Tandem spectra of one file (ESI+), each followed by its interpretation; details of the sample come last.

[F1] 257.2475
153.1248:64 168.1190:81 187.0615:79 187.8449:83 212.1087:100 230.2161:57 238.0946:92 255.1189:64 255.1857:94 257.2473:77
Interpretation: Best ion formula, uncertain: C16H33O2+. Possibly formed in the source. RT = 548 s

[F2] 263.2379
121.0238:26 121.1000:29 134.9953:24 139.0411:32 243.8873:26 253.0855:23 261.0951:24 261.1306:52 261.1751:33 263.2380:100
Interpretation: Best ion formula, uncertain: C18H31O+. A better scan would help confirm this. Some main peaks are unassigned, so the spectrum may be mixed. RT = 456 s

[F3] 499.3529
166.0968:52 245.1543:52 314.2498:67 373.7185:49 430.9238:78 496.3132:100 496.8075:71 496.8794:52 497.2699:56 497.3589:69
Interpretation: Best ion formula, uncertain: C24H51O10+. This spectrum alone may not be enough to confirm it. Some main peaks are unassigned, so the spectrum may be mixed. RT = 515 s

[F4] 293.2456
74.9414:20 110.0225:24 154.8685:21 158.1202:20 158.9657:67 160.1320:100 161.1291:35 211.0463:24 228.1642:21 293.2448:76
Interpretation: Best ion formula, uncertain: C14H33N2O4+. A better scan would help confirm this. Some main peaks are unassigned, so the spectrum may be mixed. RT = 544 s

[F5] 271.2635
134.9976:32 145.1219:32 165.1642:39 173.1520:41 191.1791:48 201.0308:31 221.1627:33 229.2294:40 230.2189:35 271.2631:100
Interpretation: Best ion formula, uncertain: C17H35O2+. RT = 489 s

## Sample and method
Organism: Homo sapiens
MS platform: maXis
Extract: ethanol-water (1:1)
Clinical group: healthy
Material: skin swab
Method: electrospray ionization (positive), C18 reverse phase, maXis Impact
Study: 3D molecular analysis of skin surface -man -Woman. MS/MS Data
